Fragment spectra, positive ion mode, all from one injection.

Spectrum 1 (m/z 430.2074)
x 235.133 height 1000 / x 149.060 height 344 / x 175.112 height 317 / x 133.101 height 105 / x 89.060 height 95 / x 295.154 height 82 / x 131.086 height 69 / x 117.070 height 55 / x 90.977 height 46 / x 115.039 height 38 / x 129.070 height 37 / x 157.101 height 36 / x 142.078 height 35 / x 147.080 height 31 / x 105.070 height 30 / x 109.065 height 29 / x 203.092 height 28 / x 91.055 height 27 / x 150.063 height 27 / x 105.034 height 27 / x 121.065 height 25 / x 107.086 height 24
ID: C20H32NO9+; most likely C20H28O9 as [M+NH4]+. No structure assigned. Class: Benzene and substituted derivatives. This scan alone may not settle the call. (p = 0.92). Retention time: 4.0 min.
Candidates for C20H28O9 [M+NH4]+, with the chance of each: O=C(CCCC(=O)OCCOCCOC(=O)c1ccccc1)OCCOCCO (in silico): 11%; none of these: 89%

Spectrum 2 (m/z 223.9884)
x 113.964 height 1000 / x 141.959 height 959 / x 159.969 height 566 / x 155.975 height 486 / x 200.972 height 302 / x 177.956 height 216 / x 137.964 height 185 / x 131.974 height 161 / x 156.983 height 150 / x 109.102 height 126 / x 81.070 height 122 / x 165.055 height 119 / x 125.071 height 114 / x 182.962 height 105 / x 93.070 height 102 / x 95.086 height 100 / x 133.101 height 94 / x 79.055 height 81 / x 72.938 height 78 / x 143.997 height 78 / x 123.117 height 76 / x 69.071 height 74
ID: Likely inorganic or metal-containing ion. (p = 0.80). Retention time: 4.0 min.

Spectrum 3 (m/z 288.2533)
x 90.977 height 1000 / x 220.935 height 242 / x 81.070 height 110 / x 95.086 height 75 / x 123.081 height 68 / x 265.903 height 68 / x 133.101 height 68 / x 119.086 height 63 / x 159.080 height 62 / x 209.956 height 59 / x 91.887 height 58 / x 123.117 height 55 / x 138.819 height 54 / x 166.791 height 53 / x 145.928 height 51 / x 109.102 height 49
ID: Best ion formula, uncertain: C16H34NO3+. This scan alone may not settle the call. Much of the strong signal is not assigned to this ion. Retention time: 4.0 min.

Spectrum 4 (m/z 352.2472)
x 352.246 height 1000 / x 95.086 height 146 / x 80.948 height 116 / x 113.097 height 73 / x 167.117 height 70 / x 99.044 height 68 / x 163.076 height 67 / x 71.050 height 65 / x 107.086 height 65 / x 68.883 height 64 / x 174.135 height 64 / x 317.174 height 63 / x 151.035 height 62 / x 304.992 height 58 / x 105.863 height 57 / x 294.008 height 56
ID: Best ion formula, uncertain: C18H35NNaO4+. Another ion of the same compound would help confirm this. Retention time: 4.0 min.

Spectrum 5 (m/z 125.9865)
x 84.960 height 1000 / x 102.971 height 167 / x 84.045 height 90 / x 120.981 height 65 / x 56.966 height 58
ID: Reads as calcium adduct ion (CaC3H4NO2+). (p = 0.65). Retention time: 4.0 min.

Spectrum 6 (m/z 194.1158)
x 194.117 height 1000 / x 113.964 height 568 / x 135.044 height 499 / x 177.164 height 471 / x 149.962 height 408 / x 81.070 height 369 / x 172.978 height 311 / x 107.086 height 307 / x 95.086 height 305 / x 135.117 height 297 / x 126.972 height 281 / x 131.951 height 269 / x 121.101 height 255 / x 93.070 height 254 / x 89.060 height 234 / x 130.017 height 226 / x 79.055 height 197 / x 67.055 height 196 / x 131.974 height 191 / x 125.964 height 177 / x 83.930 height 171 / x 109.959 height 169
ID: Likely inorganic or metal-containing ion. This scan alone may not settle the call. (p = 0.77). Retention time: 4.0 min.

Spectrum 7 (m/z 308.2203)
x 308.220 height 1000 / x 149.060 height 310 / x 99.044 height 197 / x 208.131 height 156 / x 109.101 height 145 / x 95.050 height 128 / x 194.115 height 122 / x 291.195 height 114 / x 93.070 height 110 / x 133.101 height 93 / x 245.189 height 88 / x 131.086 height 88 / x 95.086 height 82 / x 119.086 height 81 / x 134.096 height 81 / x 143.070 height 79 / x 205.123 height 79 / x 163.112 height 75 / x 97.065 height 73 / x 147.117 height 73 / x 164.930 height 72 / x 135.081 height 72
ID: Precursor loses NH3 to 291.195. Best ion formula, uncertain: C16H31NNaO3+. This scan alone may not settle the call. (p = 0.66). Retention time: 4.1 min.
Candidates for C16H31NO3 [M+Na]+, with the chance of each: Gly-C14:0, CCCCCCCCCCCCCC(=O)NCC(=O)O: 10%; none of these: 90%

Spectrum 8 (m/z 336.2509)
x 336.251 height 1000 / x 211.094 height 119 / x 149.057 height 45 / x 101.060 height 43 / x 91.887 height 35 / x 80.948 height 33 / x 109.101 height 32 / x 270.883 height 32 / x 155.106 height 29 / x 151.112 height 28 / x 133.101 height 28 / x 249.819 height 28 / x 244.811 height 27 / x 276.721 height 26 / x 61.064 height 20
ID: Composition C18H35NNaO3+; not identified further. Another ion of the same compound would help confirm this. Retention time: 4.1 min.

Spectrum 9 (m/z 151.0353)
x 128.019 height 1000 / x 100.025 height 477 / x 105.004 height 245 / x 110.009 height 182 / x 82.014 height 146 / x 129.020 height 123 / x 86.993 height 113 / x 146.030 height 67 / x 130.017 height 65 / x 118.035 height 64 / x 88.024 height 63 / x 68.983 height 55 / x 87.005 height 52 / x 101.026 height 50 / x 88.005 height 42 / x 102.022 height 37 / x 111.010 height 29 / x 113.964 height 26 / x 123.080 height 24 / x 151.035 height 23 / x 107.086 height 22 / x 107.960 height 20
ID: Reads as magnesium adduct ion (MgC5H7N2O2+). (p = 0.79). Retention time: 4.1 min.

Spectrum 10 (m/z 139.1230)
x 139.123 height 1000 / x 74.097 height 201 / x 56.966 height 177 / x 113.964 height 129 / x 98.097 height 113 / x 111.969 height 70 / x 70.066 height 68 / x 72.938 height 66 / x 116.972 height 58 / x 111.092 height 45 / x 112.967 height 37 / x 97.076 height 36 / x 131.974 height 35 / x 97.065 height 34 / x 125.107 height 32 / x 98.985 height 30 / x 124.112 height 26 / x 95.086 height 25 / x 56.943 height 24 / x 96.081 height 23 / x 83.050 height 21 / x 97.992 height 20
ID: Precursor loses C2H4 to 111.092, C3H6 to 97.076. Best ion formula, uncertain: C8H15N2+. The call may need more than this one scan. Retention time: 4.1 min.

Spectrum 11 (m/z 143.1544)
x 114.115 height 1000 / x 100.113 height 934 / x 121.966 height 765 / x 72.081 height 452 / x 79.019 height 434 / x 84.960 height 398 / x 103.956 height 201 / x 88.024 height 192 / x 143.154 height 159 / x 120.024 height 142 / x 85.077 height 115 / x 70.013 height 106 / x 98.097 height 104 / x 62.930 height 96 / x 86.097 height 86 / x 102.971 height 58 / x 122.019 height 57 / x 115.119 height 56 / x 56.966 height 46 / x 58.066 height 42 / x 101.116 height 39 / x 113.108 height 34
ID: Precursor loses C2H7N to 98.097. C8H19N2+; most likely C8H18N2 as [M+H]+. No structure assigned. (p = 0.81). Retention time: 4.1 min.

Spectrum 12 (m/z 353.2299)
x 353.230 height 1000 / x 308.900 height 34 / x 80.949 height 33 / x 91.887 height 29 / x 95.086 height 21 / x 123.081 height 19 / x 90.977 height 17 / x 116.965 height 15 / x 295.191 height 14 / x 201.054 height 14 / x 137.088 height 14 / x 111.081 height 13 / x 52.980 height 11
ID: Composition C18H34NaO5+; not identified further. Another ion of the same compound would help confirm this. Retention time: 4.1 min.

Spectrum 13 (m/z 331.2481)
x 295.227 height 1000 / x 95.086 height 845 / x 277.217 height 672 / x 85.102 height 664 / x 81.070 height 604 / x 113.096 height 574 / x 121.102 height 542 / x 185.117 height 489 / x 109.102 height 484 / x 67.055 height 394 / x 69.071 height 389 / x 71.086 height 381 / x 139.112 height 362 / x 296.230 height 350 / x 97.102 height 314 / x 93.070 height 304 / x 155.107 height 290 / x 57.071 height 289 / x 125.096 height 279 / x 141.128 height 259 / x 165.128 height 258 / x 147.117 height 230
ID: Precursor loses 3 H2O to 277.217. C18H35O5+; most likely C18H34O5 as [M+H]+. No structure assigned. (p = 0.94). Retention time: 4.1 min.

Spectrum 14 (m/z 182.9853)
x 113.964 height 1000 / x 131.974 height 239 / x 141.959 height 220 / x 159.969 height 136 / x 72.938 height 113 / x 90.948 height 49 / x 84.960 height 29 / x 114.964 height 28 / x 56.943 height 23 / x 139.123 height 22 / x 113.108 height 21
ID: Likely inorganic or metal-containing ion. (p = 0.80). Retention time: 4.2 min.

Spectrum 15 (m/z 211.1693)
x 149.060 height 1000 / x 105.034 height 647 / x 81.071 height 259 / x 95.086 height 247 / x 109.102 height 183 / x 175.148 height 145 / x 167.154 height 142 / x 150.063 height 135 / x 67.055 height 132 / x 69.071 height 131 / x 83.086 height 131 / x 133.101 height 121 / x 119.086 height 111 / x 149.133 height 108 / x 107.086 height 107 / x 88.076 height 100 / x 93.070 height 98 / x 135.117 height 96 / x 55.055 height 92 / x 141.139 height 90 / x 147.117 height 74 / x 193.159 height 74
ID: Precursor loses 2 H2O to 175.148. C13H23O2+; most likely C13H22O2 as [M+H]+. No structure assigned. Retention time: 4.2 min.

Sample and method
Sample origin: Homo sapiens
Instrument: Q Exactive
Study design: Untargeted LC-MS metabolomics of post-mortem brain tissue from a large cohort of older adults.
Material: brain tissue
Project: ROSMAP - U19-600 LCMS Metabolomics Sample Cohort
